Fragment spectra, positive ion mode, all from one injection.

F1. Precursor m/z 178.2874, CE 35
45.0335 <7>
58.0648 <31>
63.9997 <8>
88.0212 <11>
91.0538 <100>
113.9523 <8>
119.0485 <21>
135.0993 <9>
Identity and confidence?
No confident match or formula. The spectrum may be mixed. It comes off at 5.4 min.

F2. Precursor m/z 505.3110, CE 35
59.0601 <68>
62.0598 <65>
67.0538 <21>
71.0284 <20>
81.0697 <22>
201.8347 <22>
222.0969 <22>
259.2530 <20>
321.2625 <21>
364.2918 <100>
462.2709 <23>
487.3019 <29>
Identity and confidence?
Mass differences fit C2H8NO4P to 364.2918. By mass alone: 81.0697 C6H9+, 67.0538 C5H7+, 62.0598 C2H8NO+, 59.0601 C2H7N2+. It comes off at 5.6 min.

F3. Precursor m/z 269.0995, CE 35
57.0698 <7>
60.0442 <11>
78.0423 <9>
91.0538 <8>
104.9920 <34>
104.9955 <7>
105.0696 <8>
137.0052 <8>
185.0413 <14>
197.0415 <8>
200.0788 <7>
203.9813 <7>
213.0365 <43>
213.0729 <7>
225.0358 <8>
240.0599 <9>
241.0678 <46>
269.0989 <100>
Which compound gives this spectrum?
Likely 2,4-Diethyl-thioxanthen-9-one, CCc1cc(CC)c2sc3ccccc3c(=O)c2c1 or a close isomer (C17H16OS, [M+H]+). Class: Benzothiophenes. It comes off at 4.6 min.
Fragment ions: 57.0698 C4H9+; 91.0538 C7H7+; 105.0696 C8H9+; 137.0052 C7H5OS+; 185.0413 C12H9S+ loss of C5H8O; 197.0415 C13H9S+ loss of C4H8O; 213.0365 C13H9OS+ loss of C4H8; 213.0729 C14H13S+ loss of C3H4O; 225.0358 C14H9OS+ loss of C3H8; 240.0599 C15H12OS+•; 241.0678 C15H13OS+ loss of C2H4; 269.0989 precursor
Candidates for C17H16OS [M+H]+, with the chance of each: 2,4-Diethyl-thioxanthen-9-one, CCc1cc(CC)c2sc3ccccc3c(=O)c2c1: 0.44; not listed: 0.56

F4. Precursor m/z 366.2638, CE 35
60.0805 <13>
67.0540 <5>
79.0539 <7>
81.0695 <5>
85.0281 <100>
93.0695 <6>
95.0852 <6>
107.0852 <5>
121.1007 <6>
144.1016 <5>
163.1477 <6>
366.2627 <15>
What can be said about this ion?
A weak lead: CAR 14:3, C21H35NO4, [M+H]+. It comes off at 5.4 min.
Fragment ions: 60.0805 C3H10N+; 67.0540 C5H7+; 79.0539 C6H7+; 81.0695 C6H9+; 85.0281 C4H5O2+; 93.0695 C7H9+; 95.0852 C7H11+; 107.0852 C8H11+; 121.1007 C9H13+; 144.1016 C7H14NO2+; 163.1477 C12H19+; 366.2627 precursor

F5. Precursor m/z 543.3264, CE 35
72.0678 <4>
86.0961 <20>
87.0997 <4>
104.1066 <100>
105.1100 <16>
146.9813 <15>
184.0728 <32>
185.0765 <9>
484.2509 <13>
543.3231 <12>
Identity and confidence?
Probably LPC 18:2, C26H50NO7P, as [M+Na]+. The selected precursor is its M+1 isotope peak. It comes off at 5.5 min.

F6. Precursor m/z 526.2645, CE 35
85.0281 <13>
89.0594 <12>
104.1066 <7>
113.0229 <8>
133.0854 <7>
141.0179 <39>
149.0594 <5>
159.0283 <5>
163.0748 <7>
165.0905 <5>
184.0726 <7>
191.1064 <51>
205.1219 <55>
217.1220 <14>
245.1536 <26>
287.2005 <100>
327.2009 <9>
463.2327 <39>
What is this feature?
C26H40NO10+; most likely C26H36O10 as [M+NH4]+. No structure assigned. Class: Prenol lipids. It comes off at 5.8 min.
Fragment ions: 85.0281 C4H5O2+; 89.0594 C4H9O2+; 113.0229 C5H5O3+; 133.0854 C6H13O3+; 141.0179 C6H5O4+; 149.0594 C9H9O2+; 159.0283 C6H7O5+; 163.0748 C10H11O2+; 165.0905 C10H13O2+; 191.1064 C12H15O2+; 205.1219 C13H17O2+; 217.1220 C14H17O2+; 245.1536 C16H21O2+; 287.2005 C19H27O2+; 327.2009 C14H31O8+

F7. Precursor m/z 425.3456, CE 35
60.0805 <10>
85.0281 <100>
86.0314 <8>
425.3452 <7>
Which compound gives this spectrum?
Composition C25H46NO4+; not identified further. Class: Fatty Acyls. The selected precursor is its M+1 isotope peak. It comes off at 5.1 min.

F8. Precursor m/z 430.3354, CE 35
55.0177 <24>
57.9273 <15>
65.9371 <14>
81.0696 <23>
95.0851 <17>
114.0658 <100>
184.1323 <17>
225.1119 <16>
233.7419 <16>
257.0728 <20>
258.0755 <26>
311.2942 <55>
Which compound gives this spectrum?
By mass alone: 114.0658 C4H8N3O+, 95.0851 C7H11+, 81.0696 C6H9+, 55.0177 C3H3O+. It comes off at 4.3 min.

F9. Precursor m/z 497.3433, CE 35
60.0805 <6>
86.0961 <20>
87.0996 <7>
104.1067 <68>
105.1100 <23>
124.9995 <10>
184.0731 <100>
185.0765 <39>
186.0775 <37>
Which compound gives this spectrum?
Composition C24H51NO7P+; not identified further. Class: Glycerophospholipids. The selected precursor is its M+1 isotope peak. It comes off at 4.7 min.

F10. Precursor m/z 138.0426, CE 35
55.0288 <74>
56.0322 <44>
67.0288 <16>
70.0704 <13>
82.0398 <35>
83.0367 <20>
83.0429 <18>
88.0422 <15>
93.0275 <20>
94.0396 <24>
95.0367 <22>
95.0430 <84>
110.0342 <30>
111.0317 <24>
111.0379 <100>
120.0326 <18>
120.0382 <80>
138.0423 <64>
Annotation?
By mass alone: 94.0396 C4H4N3+, 82.0398 C3H4N3+, 67.0288 C3H3N2+, 55.0288 C2H3N2+. The spectrum may be mixed. It comes off at 4.5 min.

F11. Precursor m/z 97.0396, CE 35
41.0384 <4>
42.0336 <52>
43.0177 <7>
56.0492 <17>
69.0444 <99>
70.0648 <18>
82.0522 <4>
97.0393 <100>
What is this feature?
C4H5N2O+; most likely C4H4N2O as [M+H]+. No structure assigned. It comes off at 5.1 min.
Fragment ions: 41.0384 C3H5+ loss of CN2O; 42.0336 C2H4N+ loss of C2HNO; 43.0177 C2H3O+ loss of C2H2N2; 69.0444 C3H5N2+ loss of CO; 97.0393 precursor

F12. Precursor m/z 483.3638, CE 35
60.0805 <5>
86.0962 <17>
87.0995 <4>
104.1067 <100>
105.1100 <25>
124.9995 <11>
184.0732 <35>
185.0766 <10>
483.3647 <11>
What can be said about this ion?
Probably LPC O-16:0, C24H52NO6P, as [M+H]+. The selected precursor is its M+1 isotope peak. It comes off at 5.5 min.

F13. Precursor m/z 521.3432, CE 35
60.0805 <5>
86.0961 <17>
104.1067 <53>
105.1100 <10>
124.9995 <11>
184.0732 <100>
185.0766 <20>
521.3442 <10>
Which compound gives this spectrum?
Probably LPC 18:2, C26H50NO7P, as [M+H]+. The selected precursor is its M+1 isotope peak. It comes off at 4.8 min.

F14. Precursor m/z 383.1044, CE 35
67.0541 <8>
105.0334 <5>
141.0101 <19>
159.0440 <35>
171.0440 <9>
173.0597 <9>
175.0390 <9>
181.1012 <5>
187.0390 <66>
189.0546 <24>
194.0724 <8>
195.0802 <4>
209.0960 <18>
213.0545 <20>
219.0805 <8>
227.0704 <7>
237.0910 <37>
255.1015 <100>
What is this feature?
C22H20ClO4+; most likely C22H19ClO4 as [M+H]+. No structure assigned. It comes off at 5.8 min.
Fragment ions: 67.0541 C5H7+; 105.0334 C7H5O+; 141.0101 C7H6ClO+; 159.0440 C10H7O2+; 171.0440 C11H7O2+; 173.0597 C11H9O2+; 175.0390 C10H7O3+; 181.1012 C14H13+; 187.0390 C11H7O3+; 189.0546 C11H9O3+; 195.0802 C14H11O+; 209.0960 C15H13O+; 213.0545 C13H9O3+; 219.0805 C16H11O+; 227.0704 C14H11O3+; 237.0910 C16H13O2+; 255.1015 C16H15O3+
Candidates for C22H19ClO4 [M+H]+, with the chance of each: O=C1C(=O)c2ccccc2C(O)=C1C1CCC(Oc2ccc(Cl)cc2)CC1 (in silico): 0.13; not listed: 0.87

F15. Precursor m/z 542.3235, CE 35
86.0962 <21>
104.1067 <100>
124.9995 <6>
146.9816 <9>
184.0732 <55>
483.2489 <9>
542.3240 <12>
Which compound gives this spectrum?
Probably LPC 18:2, C26H50NO7P, as [M+Na]+. This ion alone may not settle the call. It comes off at 5.5 min.
Fragment ions: 86.0962 C5H12N+; 104.1067 C5H14NO+; 146.9816 C2H5NaO4P+; 542.3240 precursor

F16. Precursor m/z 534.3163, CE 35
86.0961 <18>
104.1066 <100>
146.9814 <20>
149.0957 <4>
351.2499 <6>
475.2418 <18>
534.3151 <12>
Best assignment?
A weak lead: LPC 16:0;O, C24H50NO8P, [M+Na]+. It comes off at 5.7 min.
Fragment ions: 86.0961 C5H12N+; 104.1066 C5H14NO+; 146.9814 C2H5NaO4P+; 149.0957 C10H13O+; 351.2499 C19H36NaO4+; 475.2418 C21H41NaO8P+ loss of C3H9N; 534.3151 precursor

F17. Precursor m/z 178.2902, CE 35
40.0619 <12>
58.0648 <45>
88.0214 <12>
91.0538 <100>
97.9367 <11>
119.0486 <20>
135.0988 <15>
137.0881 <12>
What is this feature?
No confident match or formula. It comes off at 5.5 min.

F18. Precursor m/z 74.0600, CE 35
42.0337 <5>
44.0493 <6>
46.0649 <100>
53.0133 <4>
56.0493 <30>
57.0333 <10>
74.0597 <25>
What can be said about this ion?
C3H8NO+; most likely C3H7NO as [M+H]+. No structure assigned. Class: Carboxylic acids and derivatives. The spectrum may be mixed. It comes off at 4.7 min.
Fragment ions: 42.0337 C2H4N+ loss of CH4O; 44.0493 C2H6N+ loss of CH2O; 46.0649 C2H8N+ loss of CO; 56.0493 C3H6N+ loss of H2O; 57.0333 C3H5O+ loss of NH3; 74.0597 precursor
Candidates for C3H7NO [M+H]+, with the chance of each: Dimethylformamide, CN(C)C=O: 0.40; N-Methylacetamide, CNC(C)=O: 0.03; not listed: 0.57

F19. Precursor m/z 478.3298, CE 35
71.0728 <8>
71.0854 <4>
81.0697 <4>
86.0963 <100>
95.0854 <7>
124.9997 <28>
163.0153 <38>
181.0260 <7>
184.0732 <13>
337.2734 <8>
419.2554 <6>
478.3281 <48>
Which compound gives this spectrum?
Probably LPC 16:0, C24H50NO7P, as [M+H-H2O]+. It comes off at 5.5 min.
Fragment ions: 71.0854 C5H11+; 81.0697 C6H9+; 86.0963 C5H12N+; 95.0854 C7H11+; 124.9997 C2H6O4P+; 163.0153 C5H8O4P+; 181.0260 C5H10O5P+; 184.0732 C5H15NO4P+; 337.2734 C21H37O3+; 419.2554 C21H40O6P+ loss of C3H9N; 478.3281 precursor

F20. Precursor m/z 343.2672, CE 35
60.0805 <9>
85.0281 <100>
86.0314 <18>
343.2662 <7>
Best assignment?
Composition C19H36NO4+; not identified further. Class: Fatty Acyls. The selected precursor is its M+1 isotope peak. It comes off at 5.3 min.

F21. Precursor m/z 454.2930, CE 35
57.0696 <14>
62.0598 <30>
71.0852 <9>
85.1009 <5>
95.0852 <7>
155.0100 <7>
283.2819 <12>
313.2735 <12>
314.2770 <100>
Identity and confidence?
Composition C21H45NO7P+; not identified further. It comes off at 5.6 min.

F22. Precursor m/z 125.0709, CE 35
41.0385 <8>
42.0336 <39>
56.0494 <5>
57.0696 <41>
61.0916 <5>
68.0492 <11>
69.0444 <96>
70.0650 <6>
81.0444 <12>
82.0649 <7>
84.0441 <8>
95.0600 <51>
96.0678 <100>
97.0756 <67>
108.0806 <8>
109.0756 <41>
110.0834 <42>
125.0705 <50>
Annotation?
Tentative composition C6H9N2O+. This spectrum alone may not be enough to confirm it. The spectrum may be mixed. It comes off at 5.7 min.
Fragment ions: 41.0385 C3H5+ loss of C3H4N2O; 42.0336 C2H4N+ loss of C4H5NO; 56.0494 C3H6N+ loss of C3H3NO; 57.0696 C4H9+ loss of C2N2O; 68.0492 C4H6N+ loss of C2H3NO; 69.0444 C3H5N2+ loss of C3H4O; 70.0650 C4H8N+ loss of C2HNO; 81.0444 C4H5N2+ loss of C2H4O; 82.0649 C5H8N+ loss of HNCO; 84.0441 C4H6NO+ loss of C2H3N; 95.0600 C5H7N2+ loss of CH2O; 97.0756 C5H9N2+ loss of CO; 125.0705 precursor
Candidates, with the chance of each: Cn1cnc(CC=O)c1 as [M+H]+: 0.07; 1-(1H-imidazol-3-ium-3-yl)propan-2-one, CC(=O)C[n+]1cc[nH]c1 as [M+H]+: 0.05; not listed: 0.88

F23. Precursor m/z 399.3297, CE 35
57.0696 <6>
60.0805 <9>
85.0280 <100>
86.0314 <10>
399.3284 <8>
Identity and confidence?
Composition C23H44NO4+; not identified further. Class: Fatty Acyls. The selected precursor is its M+1 isotope peak. It comes off at 5.2 min.

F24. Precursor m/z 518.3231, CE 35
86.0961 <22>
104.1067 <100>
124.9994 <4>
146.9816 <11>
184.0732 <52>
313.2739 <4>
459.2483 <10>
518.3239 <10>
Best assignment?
Probably LPC 16:0, C24H50NO7P, as [M+Na]+. This ion alone may not settle the call. It comes off at 5.5 min.
Fragment ions: 86.0961 C5H12N+; 104.1067 C5H14NO+; 146.9816 C2H5NaO4P+; 518.3239 precursor

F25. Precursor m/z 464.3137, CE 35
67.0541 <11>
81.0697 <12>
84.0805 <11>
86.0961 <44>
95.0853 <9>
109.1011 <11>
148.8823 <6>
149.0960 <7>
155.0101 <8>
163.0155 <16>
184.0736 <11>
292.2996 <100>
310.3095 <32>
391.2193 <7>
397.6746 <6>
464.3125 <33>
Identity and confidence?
A weak lead: LPE O-18:2, C23H46NO6P, [M+H]+. It comes off at 5.5 min.
Fragment ions: 67.0541 C5H7+; 81.0697 C6H9+; 84.0805 C5H10N+; 86.0961 C5H12N+; 95.0853 C7H11+; 109.1011 C8H13+; 149.0960 C10H13O+; 155.0101 C3H8O5P+; 163.0155 C5H8O4P+; 184.0736 C5H15NO4P+; 292.2996 C20H38N+; 310.3095 C20H40NO+; 464.3125 precursor

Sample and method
Sample origin: Homo sapiens
MS platform: Thermo Orbitrap Fusion Lumos Tribrid
Study design: Bone marrow serum from leukemia patients 28 days after CD19 CAR T cell therapy was profiled by untargeted metabolomics. The design compares long-term with short-term responders to find immunometabolic determinants of lasting response.
This injection: treatment: CD19 CAR T cell therapy; method: HILIC positive; material: bone marrow serum; time: day 28 after CAR T infusion; clinical group: leukemia, short-term responder to CD19 CAR T therapy
Title: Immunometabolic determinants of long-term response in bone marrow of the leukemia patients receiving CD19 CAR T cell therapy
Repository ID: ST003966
